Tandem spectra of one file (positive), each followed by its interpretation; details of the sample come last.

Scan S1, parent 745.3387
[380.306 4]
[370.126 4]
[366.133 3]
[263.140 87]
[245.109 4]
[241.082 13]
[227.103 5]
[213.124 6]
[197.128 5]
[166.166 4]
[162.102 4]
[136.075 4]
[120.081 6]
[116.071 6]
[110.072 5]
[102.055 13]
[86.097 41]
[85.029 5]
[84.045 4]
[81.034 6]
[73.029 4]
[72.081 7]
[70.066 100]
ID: By mass alone: 120.081 C8H10N+, 116.071 C5H10NO2+, 102.055 C4H8NO2+, 86.097 C5H12N+, 81.034 C5H5O+, 72.081 C4H10N+, 70.066 C4H8N+. Possible markers: 86.097 (leucine or isoleucine immonium), 70.066 (proline immonium). Retention 9.3 min.

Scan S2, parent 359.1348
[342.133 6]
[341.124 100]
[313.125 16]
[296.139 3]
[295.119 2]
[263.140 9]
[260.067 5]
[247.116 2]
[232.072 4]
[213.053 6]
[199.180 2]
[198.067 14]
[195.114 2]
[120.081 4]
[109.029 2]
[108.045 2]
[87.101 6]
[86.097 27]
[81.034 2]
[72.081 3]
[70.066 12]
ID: Best ion formula, uncertain: C17H19N4O5+. Retention 9.3 min.

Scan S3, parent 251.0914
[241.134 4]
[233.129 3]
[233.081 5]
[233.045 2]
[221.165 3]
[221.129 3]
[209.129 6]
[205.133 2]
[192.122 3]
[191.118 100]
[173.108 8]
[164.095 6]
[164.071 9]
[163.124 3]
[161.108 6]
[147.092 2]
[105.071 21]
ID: Best ion formula, uncertain: C13H15O5+. This ion alone may not settle the call. Retention 9.3 min.

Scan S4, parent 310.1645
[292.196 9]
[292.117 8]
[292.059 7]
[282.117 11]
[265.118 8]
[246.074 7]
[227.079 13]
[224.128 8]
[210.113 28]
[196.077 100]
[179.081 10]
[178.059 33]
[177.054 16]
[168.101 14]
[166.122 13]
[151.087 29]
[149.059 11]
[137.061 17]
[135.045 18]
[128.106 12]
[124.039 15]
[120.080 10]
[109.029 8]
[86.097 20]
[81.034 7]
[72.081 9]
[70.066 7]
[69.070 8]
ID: Best ion formula, uncertain: C16H24NO5+. This ion alone may not settle the call. Estimated probability 0.75. Retention 9.3 min.
Assigned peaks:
210.113: C11H16NO3+ (loss of C5H8O2)
196.077: C13H10NO+ (loss of C3H14O4)
149.059: C9H9O2+ (loss of C7H15NO3)
137.061: C8H9O2+ (loss of C8H15NO3)
135.045: C8H7O2+ (loss of C8H17NO3)
109.029: C6H5O2+
86.097: C5H12N+
81.034: C5H5O+
72.081: C4H10N+
70.066: C4H8N+
69.070: C5H9+

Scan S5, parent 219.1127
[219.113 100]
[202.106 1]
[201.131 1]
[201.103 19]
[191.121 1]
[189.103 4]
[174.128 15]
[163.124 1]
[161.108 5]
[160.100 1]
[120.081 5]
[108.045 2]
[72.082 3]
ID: Ion C12H15N2O2+, likely [M+H]+ of C12H14N2O2; structure open. Estimated probability 0.77. Retention 9.4 min.
Ranked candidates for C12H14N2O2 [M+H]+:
18% 2-oxo-2-(4-phenylpiperazin-1-yl)acetaldehyde, O=CC(=O)N1CCN(c2ccccc2)CC1
82% not listed
Assigned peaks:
219.113: precursor
201.103: C12H13N2O+ (loss of H2O)
189.103: C11H13N2O+ (loss of CH2O)
163.124: C10H15N2+ (loss of C2O2)
161.108: C10H13N2+ (loss of C2H2O2)
120.081: C8H10N+ (loss of C4H5NO2)
108.045: C6H6NO+ (loss of C6H9NO)
72.082: C4H10N+ (loss of C8H5NO2)

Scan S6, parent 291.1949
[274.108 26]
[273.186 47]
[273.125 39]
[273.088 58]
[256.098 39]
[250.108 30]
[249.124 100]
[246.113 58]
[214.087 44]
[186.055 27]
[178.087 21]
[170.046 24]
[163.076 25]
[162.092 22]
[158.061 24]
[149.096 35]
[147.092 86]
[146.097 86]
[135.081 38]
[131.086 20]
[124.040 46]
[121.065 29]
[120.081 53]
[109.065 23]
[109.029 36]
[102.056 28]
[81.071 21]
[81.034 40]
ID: Losses from the precursor: H2O to 273.186. By mass alone: 149.096 C10H13O+, 135.081 C9H11O+, 131.086 C10H11+, 121.065 C8H9O+, 109.065 C7H9O+, 109.029 C6H5O2+, 81.071 C6H9+, 81.034 C5H5O+. Retention 9.3 min.

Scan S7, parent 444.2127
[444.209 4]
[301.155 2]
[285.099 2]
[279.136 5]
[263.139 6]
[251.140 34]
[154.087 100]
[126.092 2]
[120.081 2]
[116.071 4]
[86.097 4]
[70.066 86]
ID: Ranked ion formulas (unconfirmed): C23H30N3O6+ 0.85. Top candidate: [M+H]+ of C23H29N3O6. If C23H30N3O6+: peaks explained: 279.136 C14H19N2O4+, 263.139 C14H19N2O3+, 251.140 C13H19N2O3+, 154.087 C8H12NO2+, 70.066 C4H8N+. Retention 9.3 min.

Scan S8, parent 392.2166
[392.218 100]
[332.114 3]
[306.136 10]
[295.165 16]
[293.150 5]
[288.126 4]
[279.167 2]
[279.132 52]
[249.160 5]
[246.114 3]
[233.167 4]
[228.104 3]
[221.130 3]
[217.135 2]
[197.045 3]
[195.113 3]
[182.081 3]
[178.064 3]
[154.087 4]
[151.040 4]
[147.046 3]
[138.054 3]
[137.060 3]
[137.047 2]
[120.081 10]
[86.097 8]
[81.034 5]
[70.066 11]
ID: Best ion formula, uncertain: C18H31N3NaO5+. This ion alone may not settle the call. Estimated probability 0.51. Retention 9.3 min.
Assigned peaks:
392.218: precursor
295.165: C13H24N2NaO4+ (loss of C5H7NO)
293.150: C15H21N2O4+ (loss of C3H10NNaO)
279.132: C12H20N2NaO4+ (loss of C6H11NO)
249.160: C14H21N2O2+ (loss of C4H10NNaO3)
221.130: C12H17N2O2+ (loss of C6H14NNaO3)
217.135: C13H17N2O+ (loss of C5H14NNaO4)
197.045: C9H9O5+ (loss of C9H22N3Na)
195.113: C10H15N2O2+ (loss of C8H16NNaO3)
182.081: C9H12NO3+
154.087: C8H12NO2+
151.040: C8H7O3+
138.054: C5H9NNaO2+
137.060: C8H9O2+
120.081: C8H10N+
86.097: C5H12N+
81.034: C5H5O+
70.066: C4H8N+

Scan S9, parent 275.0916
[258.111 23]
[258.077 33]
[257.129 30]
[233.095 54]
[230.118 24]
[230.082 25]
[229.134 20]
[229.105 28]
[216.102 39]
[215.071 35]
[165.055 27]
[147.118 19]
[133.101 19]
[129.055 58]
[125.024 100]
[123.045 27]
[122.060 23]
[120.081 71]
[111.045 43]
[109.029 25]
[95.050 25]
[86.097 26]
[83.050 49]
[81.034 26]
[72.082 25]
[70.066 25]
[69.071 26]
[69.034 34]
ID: Losses from the precursor: C2H4O2 to 215.071. By mass alone: 147.118 C11H15+, 129.055 C6H9O3+, 125.024 C6H5O3+, 123.045 C7H7O2+, 122.060 C7H8NO+, 120.081 C8H10N+, 109.029 C6H5O2+, 95.050 C6H7O+, 86.097 C5H12N+, 83.050 C5H7O+, 81.034 C5H5O+, 72.082 C4H10N+, 70.066 C4H8N+, 69.071 C5H9+, 69.034 C4H5O+. Possible markers: 120.081 (phenylalanine immonium), 86.097 (leucine or isoleucine immonium), 70.066 (proline immonium). Retention 9.3 min.

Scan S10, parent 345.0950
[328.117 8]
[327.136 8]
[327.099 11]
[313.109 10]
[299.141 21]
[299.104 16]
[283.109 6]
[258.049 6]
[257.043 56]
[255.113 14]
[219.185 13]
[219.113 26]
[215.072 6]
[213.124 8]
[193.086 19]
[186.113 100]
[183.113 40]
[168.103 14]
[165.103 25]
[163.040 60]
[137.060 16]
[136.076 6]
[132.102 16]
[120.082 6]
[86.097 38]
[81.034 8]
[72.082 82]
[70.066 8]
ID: By mass alone: 168.103 C9H14NO2+, 136.076 C8H10NO+, 132.102 C6H14NO2+, 120.082 C8H10N+, 86.097 C5H12N+, 81.034 C5H5O+, 72.082 C4H10N+, 70.066 C4H8N+. Possible markers: 86.097 (leucine or isoleucine immonium). Retention 9.3 min.

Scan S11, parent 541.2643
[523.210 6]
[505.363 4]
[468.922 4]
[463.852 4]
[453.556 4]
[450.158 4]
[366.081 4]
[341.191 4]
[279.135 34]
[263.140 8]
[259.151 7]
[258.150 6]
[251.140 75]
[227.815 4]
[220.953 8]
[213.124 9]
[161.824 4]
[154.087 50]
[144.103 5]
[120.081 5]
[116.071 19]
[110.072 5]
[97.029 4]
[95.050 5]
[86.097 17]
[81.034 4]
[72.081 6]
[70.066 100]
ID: Best ion formula, uncertain: C28H37N4O7+. This ion alone may not settle the call. Estimated probability 0.51. Retention 9.3 min.
Assigned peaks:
279.135: C14H19N2O4+
263.140: C14H19N2O3+
258.150: C16H20NO2+
251.140: C13H19N2O3+
213.124: C10H17N2O3+
154.087: C8H12NO2+
144.103: C7H14NO2+
120.081: C8H10N+
116.071: C5H10NO2+
110.072: C5H8N3+
95.050: C6H7O+
86.097: C5H12N+
72.081: C4H10N+
70.066: C4H8N+

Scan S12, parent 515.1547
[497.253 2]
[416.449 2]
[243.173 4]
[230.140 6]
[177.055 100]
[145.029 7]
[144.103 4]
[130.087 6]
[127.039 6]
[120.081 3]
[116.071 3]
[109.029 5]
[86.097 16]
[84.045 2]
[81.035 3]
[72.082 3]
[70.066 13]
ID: By mass alone: 130.087 C6H12NO2+, 127.039 C6H7O3+, 109.029 C6H5O2+, 86.097 C5H12N+, 70.066 C4H8N+. Possible markers: 86.097 (leucine or isoleucine immonium). Retention 9.3 min.

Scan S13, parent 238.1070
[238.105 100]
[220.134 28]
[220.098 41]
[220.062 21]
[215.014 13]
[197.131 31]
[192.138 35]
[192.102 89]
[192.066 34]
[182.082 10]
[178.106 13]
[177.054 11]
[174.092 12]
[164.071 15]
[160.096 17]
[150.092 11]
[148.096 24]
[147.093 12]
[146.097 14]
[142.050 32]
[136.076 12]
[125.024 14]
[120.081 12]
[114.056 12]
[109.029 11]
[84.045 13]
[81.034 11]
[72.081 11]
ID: Losses from the precursor: H2O to 220.098, CH2O2 to 192.102, C2H6O to 192.066, CH2O2 + H2O to 174.092. By mass alone: 150.092 C9H12NO+, 147.093 C9H11N2+, 146.097 C10H12N+, 142.050 C6H8NO3+, 136.076 C8H10NO+, 125.024 C6H5O3+, 120.081 C8H10N+, 114.056 C5H8NO2+, 109.029 C6H5O2+, 84.045 C4H6NO+, 81.034 C5H5O+, 72.081 C4H10N+. Retention 9.4 min.

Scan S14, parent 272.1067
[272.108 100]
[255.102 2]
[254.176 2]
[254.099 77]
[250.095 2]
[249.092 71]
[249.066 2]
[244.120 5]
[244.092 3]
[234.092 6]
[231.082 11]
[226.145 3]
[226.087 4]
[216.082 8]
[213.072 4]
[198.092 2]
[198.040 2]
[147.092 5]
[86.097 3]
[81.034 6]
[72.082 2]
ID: Losses from the precursor: H2O to 254.099. By mass alone: 147.092 C9H11N2+, 81.034 C5H5O+. Retention 9.4 min.

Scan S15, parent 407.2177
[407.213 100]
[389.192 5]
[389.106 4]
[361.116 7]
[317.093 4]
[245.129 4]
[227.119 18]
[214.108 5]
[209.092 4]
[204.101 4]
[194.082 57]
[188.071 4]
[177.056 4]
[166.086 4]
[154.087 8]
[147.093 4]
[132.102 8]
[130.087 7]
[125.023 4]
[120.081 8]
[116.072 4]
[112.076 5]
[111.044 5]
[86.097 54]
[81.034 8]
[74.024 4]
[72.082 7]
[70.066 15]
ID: Ranked ion formulas (unconfirmed): C21H31N2O6+ 0.58. If C21H31N2O6+: fragment formulas: 245.129 C14H17N2O2+, 227.119 C14H15N2O+, 214.108 C10H16NO4+, 194.082 C10H12NO3+, 188.071 C11H10NO2+, 177.056 C10H9O3+, 154.087 C8H12NO2+, 147.093 C9H11N2+, 132.102 C6H14NO2+, 130.087 C6H12NO2+, 120.081 C8H10N+, 116.072 C5H10NO2+, 112.076 C6H10NO+, 111.044 C6H7O2+, 86.097 C5H12N+, 81.034 C5H5O+, 74.024 C2H4NO2+, 72.082 C4H10N+, 70.066 C4H8N+. Retention 9.3 min.

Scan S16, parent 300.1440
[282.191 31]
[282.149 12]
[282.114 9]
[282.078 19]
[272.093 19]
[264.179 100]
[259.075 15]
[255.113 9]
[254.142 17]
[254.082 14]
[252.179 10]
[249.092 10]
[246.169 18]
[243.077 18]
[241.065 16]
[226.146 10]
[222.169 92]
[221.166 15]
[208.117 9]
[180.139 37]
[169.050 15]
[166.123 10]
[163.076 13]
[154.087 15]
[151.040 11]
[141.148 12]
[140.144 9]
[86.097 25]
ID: The ion is C14H22NO6+. This ion alone may not settle the call. Much of the strong signal is not assigned to this ion. Retention 9.3 min.

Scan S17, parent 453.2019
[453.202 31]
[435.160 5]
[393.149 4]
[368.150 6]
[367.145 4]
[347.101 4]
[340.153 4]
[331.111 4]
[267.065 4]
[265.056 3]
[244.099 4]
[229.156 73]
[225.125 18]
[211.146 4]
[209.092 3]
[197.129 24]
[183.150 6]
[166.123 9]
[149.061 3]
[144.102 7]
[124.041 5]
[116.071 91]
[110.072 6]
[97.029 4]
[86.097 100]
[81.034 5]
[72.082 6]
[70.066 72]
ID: By mass alone: 166.123 C10H16NO+, 144.102 C7H14NO2+, 116.071 C5H10NO2+, 110.072 C5H8N3+, 86.097 C5H12N+, 81.034 C5H5O+, 72.082 C4H10N+, 70.066 C4H8N+. Possible markers: 86.097 (leucine or isoleucine immonium), 70.066 (proline immonium). Retention 9.3 min.

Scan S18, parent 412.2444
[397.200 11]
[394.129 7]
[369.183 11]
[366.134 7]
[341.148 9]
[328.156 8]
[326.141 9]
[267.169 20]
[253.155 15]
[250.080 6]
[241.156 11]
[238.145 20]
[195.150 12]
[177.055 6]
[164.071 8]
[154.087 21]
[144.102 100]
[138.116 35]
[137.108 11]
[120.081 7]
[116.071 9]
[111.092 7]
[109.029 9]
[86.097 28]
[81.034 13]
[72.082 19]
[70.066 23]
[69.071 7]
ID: Tentatively CCCNC(=O)C1OC1C(=O)NC(C(=O)N1CCCC1C(=O)OCC)C(C)CC or a related isomer (C20H33N3O6, [M+H]+). Estimated probability 0.51. Retention 9.3 min.
Ranked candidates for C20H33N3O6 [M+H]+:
11% CCCNC(=O)C1OC1C(=O)NC(C(=O)N1CCCC1C(=O)OCC)C(C)CC
89% not listed
Assigned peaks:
253.155: C13H21N2O3+ (loss of C7H13NO3)
241.156: C12H21N2O3+ (loss of C8H13NO3)
238.145: C13H20NO3+ (loss of C7H14N2O3)
195.150: C11H19N2O+
177.055: C10H9O3+
164.071: C9H10NO2+
154.087: C8H12NO2+
144.102: C7H14NO2+
137.108: C8H13N2+
120.081: C8H10N+
116.071: C5H10NO2+
111.092: C6H11N2+
109.029: C6H5O2+
86.097: C5H12N+
81.034: C5H5O+
72.082: C4H10N+
70.066: C4H8N+
69.071: C5H9+

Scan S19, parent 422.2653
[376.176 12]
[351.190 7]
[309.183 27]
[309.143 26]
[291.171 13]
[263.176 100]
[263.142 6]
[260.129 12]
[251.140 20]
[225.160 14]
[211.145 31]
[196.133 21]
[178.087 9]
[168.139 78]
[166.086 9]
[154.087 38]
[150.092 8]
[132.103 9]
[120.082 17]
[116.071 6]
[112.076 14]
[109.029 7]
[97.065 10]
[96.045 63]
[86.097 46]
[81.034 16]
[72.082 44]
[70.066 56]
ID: Best ion formula, uncertain: C22H36N3O5+. Estimated probability 0.64. Retention 9.3 min.
Assigned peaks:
309.183: C16H25N2O4+ (loss of C6H11NO)
291.171: C16H23N2O3+ (loss of C6H13NO2)
263.176: C15H23N2O2+ (loss of C7H13NO3)
260.129: C15H18NO3+ (loss of C7H18N2O2)
251.140: C13H19N2O3+ (loss of C9H17NO2)
225.160: C12H21N2O2+ (loss of C10H15NO3)
211.145: C11H19N2O2+
196.133: C11H18NO2+
178.087: C10H12NO2+
168.139: C10H18NO+
166.086: C9H12NO2+
154.087: C8H12NO2+
150.092: C9H12NO+
132.103: C6H14NO2+
120.082: C8H10N+
116.071: C5H10NO2+
112.076: C6H10NO+
109.029: C6H5O2+
97.065: C6H9O+
96.045: C5H6NO+
86.097: C5H12N+
81.034: C5H5O+
72.082: C4H10N+
70.066: C4H8N+

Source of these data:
Source given for the study: cereal vinegar sediment (food)
Mass spectrometer: Q Exactive HF-X
Sample metadata: extract: 80% methanol; method: positive mode, HSS T3, Q Exactive HF-X; material: cereal vinegar sediment
Study: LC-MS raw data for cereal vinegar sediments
